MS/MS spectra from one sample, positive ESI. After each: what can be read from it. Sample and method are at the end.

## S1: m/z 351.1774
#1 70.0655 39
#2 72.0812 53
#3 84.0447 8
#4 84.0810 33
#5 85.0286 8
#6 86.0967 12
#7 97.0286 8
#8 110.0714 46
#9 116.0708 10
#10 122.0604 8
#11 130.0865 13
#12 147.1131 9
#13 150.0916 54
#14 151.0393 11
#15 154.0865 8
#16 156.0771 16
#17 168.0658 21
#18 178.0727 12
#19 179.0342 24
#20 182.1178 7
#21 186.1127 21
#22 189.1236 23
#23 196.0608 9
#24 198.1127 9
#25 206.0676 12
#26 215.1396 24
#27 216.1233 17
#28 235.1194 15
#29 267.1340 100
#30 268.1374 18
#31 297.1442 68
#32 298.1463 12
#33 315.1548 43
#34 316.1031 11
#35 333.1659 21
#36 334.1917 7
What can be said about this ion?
C14H27N2O8+; most likely C14H26N2O8 as [M+H]+. No structure assigned. (p = 0.90). It comes off at 0.4 min.
Peaks:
- m/z 333.1659 C14H25N2O7+ (loss of H2O)
- m/z 315.1548 C14H23N2O6+ (loss of 2 H2O)
- m/z 297.1442 C14H21N2O5+ (loss of 3 H2O)
- m/z 267.1340 C13H19N2O4+ (loss of CH8O4)
- m/z 235.1194 C13H17NO3+•
- m/z 216.1233 C10H18NO4+
- m/z 215.1396 C10H19N2O3+
- m/z 198.1127 C10H16NO3+
- m/z 189.1236 C8H17N2O3+
- m/z 186.1127 C9H16NO3+
- m/z 182.1178 C10H16NO2+
- m/z 179.0342 C9H7O4+
- m/z 168.0658 C8H10NO3+
- m/z 154.0865 C8H12NO2+
- m/z 151.0393 C8H7O3+
- m/z 150.0916 C9H12NO+
- m/z 147.1131 C6H15N2O2+
- m/z 130.0865 C6H12NO2+
- m/z 122.0604 C7H8NO+
- m/z 116.0708 C5H10NO2+
- m/z 97.0286 C5H5O2+
- m/z 86.0967 C5H12N+
- m/z 85.0286 C4H5O2+
- m/z 84.0810 C5H10N+
- m/z 84.0447 C4H6NO+
- m/z 72.0812 C4H10N+
- m/z 70.0655 C4H8N+

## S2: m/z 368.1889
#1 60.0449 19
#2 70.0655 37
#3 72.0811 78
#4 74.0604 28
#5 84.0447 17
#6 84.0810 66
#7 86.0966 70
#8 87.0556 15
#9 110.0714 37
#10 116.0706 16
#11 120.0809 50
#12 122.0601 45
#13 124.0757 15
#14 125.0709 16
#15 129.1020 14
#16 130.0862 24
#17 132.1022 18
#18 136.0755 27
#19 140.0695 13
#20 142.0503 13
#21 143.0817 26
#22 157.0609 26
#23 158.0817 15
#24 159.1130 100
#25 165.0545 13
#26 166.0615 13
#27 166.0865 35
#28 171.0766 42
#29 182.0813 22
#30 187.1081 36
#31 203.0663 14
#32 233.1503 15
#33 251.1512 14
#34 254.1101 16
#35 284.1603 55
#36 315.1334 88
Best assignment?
Low-mass fragments fit 171.0766 C7H11N2O3+, 158.0817 C7H12NO3+, 157.0609 C6H9N2O3+, 143.0817 C6H11N2O2+, 142.0503 C6H8NO3+, 132.1022 C6H14NO2+, 116.0706 C5H10NO2+, 87.0556 C3H7N2O+, 86.0966 C5H12N+, 84.0810 C5H10N+, 84.0447 C4H6NO+, 74.0604 C3H8NO+, 72.0811 C4H10N+, 70.0655 C4H8N+, 60.0449 C2H6NO+. Commonly read as 86.0966 (leucine or isoleucine immonium), 84.0810 (lysine or pipecolate immonium), 84.0447 (glutamate or glutamine fragment), though other structures fit. It comes off at 1.3 min.

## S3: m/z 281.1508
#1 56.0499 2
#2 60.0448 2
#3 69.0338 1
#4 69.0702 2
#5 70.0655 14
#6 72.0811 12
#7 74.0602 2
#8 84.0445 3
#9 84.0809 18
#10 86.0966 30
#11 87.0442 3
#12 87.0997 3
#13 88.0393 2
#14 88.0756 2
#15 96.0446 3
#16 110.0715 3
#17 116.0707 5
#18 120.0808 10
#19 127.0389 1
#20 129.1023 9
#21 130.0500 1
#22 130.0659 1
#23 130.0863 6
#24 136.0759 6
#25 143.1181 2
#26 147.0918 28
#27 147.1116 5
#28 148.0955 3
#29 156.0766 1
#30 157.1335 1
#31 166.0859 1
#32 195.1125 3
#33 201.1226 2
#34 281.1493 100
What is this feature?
Best ion formula, uncertain: C14H21N2O4+. (p = 0.82). It comes off at 1.5 min.
Peaks:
- m/z 281.1493 C14H21N2O4+ precursor
- m/z 201.1226 C9H17N2O3+ (loss of C5H4O)
- m/z 195.1125 C10H15N2O2+ (loss of C4H6O2)
- m/z 166.0859 C9H12NO2+
- m/z 157.1335 C8H17N2O+
- m/z 147.0918 C9H11N2+
- m/z 143.1181 C7H15N2O+
- m/z 136.0759 C8H10NO+
- m/z 130.0863 C6H12NO2+
- m/z 130.0659 C9H8N+
- m/z 130.0500 C5H8NO3+
- m/z 127.0389 C6H7O3+
- m/z 116.0707 C5H10NO2+
- m/z 96.0446 C5H6NO+
- m/z 88.0756 C4H10NO+
- m/z 88.0393 C3H6NO2+
- m/z 87.0442 C4H7O2+
- m/z 86.0966 C5H12N+
- m/z 84.0809 C5H10N+
- m/z 84.0445 C4H6NO+
- m/z 74.0602 C3H8NO+
- m/z 72.0811 C4H10N+
- m/z 70.0655 C4H8N+
- m/z 69.0702 C5H9+
- m/z 69.0338 C4H5O+
- m/z 60.0448 C2H6NO+
- m/z 56.0499 C3H6N+

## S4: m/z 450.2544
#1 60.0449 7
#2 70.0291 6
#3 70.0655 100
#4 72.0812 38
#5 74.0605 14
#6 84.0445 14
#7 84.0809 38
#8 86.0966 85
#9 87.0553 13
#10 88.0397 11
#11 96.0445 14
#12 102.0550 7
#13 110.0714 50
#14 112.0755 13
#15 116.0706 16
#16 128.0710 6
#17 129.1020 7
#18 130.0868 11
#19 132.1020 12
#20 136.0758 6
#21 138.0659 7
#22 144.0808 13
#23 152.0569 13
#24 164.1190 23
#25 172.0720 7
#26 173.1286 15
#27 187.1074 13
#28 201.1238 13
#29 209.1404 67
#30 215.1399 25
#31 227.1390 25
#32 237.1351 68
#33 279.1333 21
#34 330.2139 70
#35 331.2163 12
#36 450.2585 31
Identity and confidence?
Low-mass fragments fit 144.0808 C10H10N+, 138.0659 C6H8N3O+, 130.0868 C6H12NO2+, 128.0710 C6H10NO2+, 116.0706 C5H10NO2+, 102.0550 C4H8NO2+, 88.0397 C3H6NO2+, 87.0553 C3H7N2O+, 86.0966 C5H12N+, 84.0809 C5H10N+, 84.0445 C4H6NO+, 74.0605 C3H8NO+, 72.0812 C4H10N+, 70.0655 C4H8N+, 70.0291 C3H4NO+, 60.0449 C2H6NO+. Commonly read as 86.0966 (leucine or isoleucine immonium), 84.0809 (lysine or pipecolate immonium), 70.0655 (proline immonium), though other structures fit. It comes off at 0.9 min.

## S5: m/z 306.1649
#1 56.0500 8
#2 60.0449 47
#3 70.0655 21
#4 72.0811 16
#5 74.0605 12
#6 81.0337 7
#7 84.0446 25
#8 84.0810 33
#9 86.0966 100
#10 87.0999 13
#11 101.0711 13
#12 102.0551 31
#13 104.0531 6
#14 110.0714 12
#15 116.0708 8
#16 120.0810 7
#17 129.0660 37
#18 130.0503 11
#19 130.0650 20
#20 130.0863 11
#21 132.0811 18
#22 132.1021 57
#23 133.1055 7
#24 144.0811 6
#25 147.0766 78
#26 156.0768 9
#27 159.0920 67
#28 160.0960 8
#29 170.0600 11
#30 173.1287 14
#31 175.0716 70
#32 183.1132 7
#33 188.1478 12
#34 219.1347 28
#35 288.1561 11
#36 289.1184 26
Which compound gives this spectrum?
Tentatively Ser-Ser-Ile, CCC(C)C(NC(=O)C(CO)NC(=O)C(N)CO)C(=O)O or a related isomer (C12H23N3O6, [M+H]+). Class: Polypeptides. (p = 0.52). It comes off at 0.7 min.
Peaks:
- m/z 288.1561 C12H22N3O5+ (loss of H2O)
- m/z 219.1347 C9H19N2O4+ (loss of C3H5NO2)
- m/z 183.1132 C9H15N2O2+
- m/z 175.0716 C6H11N2O4+
- m/z 173.1287 C8H17N2O2+
- m/z 159.0920 C10H11N2+
- m/z 156.0768 C6H10N3O2+
- m/z 147.0766 C5H11N2O3+
- m/z 144.0811 C10H10N+
- m/z 132.1021 C6H14NO2+
- m/z 132.0811 C9H10N+
- m/z 130.0863 C6H12NO2+
- m/z 130.0650 C9H8N+
- m/z 130.0503 C5H8NO3+
- m/z 129.0660 C5H9N2O2+
- m/z 116.0708 C5H10NO2+
- m/z 110.0714 C5H8N3+
- m/z 102.0551 C4H8NO2+
- m/z 101.0711 C4H9N2O+
- m/z 86.0966 C5H12N+
- m/z 84.0810 C5H10N+
- m/z 84.0446 C4H6NO+
- m/z 81.0337 C5H5O+
- m/z 74.0605 C3H8NO+
- m/z 72.0811 C4H10N+
- m/z 70.0655 C4H8N+
- m/z 60.0449 C2H6NO+
- m/z 56.0500 C3H6N+
Possible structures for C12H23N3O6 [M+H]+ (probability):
- Ser-Ser-Leu, CC(C)CC(NC(=O)C(CO)NC(=O)C(N)CO)C(=O)O, p=0.30
- Ser-Ser-Ile, CCC(C)C(NC(=O)C(CO)NC(=O)C(N)CO)C(=O)O, p=0.17
- not listed, p=0.53

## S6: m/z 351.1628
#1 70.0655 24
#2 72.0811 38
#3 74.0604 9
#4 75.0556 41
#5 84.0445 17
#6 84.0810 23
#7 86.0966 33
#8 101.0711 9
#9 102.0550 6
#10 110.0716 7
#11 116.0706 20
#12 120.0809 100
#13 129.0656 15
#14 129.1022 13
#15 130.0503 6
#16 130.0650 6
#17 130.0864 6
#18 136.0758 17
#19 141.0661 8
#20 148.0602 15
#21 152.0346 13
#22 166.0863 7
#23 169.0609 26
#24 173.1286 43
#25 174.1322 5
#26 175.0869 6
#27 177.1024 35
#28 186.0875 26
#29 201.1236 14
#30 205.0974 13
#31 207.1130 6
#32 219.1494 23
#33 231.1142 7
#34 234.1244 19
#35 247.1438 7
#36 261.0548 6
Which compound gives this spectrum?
Low-mass fragments fit 169.0609 C7H9N2O3+, 141.0661 C6H9N2O2+, 130.0650 C9H8N+, 130.0503 C5H8NO3+, 129.0656 C5H9N2O2+, 116.0706 C5H10NO2+, 102.0550 C4H8NO2+, 101.0711 C4H9N2O+, 86.0966 C5H12N+, 84.0810 C5H10N+, 84.0445 C4H6NO+, 75.0556 C2H7N2O+, 74.0604 C3H8NO+, 72.0811 C4H10N+, 70.0655 C4H8N+. Commonly read as 86.0966 (leucine or isoleucine immonium), 84.0810 (lysine or pipecolate immonium), 84.0445 (glutamate or glutamine fragment), though other structures fit. It comes off at 1.1 min.

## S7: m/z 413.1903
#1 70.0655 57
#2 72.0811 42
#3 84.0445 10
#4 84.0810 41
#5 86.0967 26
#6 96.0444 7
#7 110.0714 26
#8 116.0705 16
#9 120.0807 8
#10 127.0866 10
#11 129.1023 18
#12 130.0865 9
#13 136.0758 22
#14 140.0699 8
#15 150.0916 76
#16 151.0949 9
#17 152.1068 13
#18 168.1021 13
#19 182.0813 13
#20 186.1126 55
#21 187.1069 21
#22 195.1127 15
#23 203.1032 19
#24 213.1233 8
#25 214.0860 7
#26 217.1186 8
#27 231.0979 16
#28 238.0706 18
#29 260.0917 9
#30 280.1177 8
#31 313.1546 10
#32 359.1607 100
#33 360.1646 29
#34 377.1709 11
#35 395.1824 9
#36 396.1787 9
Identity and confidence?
Precursor loses 2 H2O to 377.1709, 3 H2O to 359.1607. Low-mass fragments fit 150.0916 C9H12NO+, 130.0865 C6H12NO2+, 116.0705 C5H10NO2+, 86.0967 C5H12N+, 84.0810 C5H10N+, 84.0445 C4H6NO+, 72.0811 C4H10N+, 70.0655 C4H8N+. Commonly read as 86.0967 (leucine or isoleucine immonium), 84.0810 (lysine or pipecolate immonium), 70.0655 (proline immonium), though other structures fit. Candidate ion formulas, none certain: C19H29N2O8+, score 0.22. It comes off at 0.8 min.

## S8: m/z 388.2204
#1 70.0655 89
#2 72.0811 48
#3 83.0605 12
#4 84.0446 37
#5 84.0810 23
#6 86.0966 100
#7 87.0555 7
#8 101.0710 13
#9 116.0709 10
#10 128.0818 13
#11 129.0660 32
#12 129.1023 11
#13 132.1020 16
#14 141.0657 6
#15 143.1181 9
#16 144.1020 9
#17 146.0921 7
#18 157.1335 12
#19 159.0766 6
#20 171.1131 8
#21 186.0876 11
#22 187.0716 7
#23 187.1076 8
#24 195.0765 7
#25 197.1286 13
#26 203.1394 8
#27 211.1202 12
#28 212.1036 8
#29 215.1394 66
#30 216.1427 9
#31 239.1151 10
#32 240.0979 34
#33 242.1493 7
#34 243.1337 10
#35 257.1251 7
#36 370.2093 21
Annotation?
Tentatively Gln-Gln-Leu, CC(C)CC(NC(=O)C(CCC(N)=O)NC(=O)C(N)CCC(N)=O)C(=O)O or a related isomer (C16H29N5O6, [M+H]+). Class: Polypeptides. (p = 0.51). It comes off at 0.8 min.
Peaks:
- m/z 370.2093 C16H28N5O5+ (loss of H2O)
- m/z 257.1251 C10H17N4O4+
- m/z 243.1337 C11H19N2O4+
- m/z 242.1493 C11H20N3O3+
- m/z 240.0979 C10H14N3O4+
- m/z 239.1151 C10H15N4O3+
- m/z 215.1394 C10H19N2O3+
- m/z 212.1036 C9H14N3O3+
- m/z 203.1394 C9H19N2O3+
- m/z 197.1286 C10H17N2O2+
- m/z 195.0765 C9H11N2O3+
- m/z 187.1076 C8H15N2O3+
- m/z 187.0716 C7H11N2O4+
- m/z 186.0876 C7H12N3O3+
- m/z 171.1131 C8H15N2O2+
- m/z 159.0766 C6H11N2O3+
- m/z 157.1335 C8H17N2O+
- m/z 146.0921 C5H12N3O2+
- m/z 144.1020 C7H14NO2+
- m/z 143.1181 C7H15N2O+
- m/z 141.0657 C6H9N2O2+
- m/z 132.1020 C6H14NO2+
- m/z 129.0660 C5H9N2O2+
- m/z 128.0818 C5H10N3O+
- m/z 116.0709 C5H10NO2+
- m/z 101.0710 C4H9N2O+
- m/z 87.0555 C3H7N2O+
- m/z 86.0966 C5H12N+
- m/z 84.0810 C5H10N+
- m/z 84.0446 C4H6NO+
- m/z 83.0605 C4H7N2+
- m/z 72.0811 C4H10N+
- m/z 70.0655 C4H8N+
Possible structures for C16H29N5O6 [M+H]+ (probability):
- Gln-Gln-Leu, CC(C)CC(NC(=O)C(CCC(N)=O)NC(=O)C(N)CCC(N)=O)C(=O)O, p=0.43
- Gln-Gln-Ile, CCC(C)C(NC(=O)C(CCC(N)=O)NC(=O)C(N)CCC(N)=O)C(=O)O, p=0.10
- not listed, p=0.47

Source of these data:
Sample origin: Mus musculus
Mass spectrometer: QExactive
Study design: Male DBA/2J mice were treated chronically with paroxetine, an SSRI antidepressant, or vehicle for two weeks. Fecal pellets were collected after 1 and 2 weeks to test how the drug changes the fecal metabolome, especially bile acids.
Material: feces
Time: 2 weeks
Strain: DBA/2J
Study: Mouse Paroxetine administration
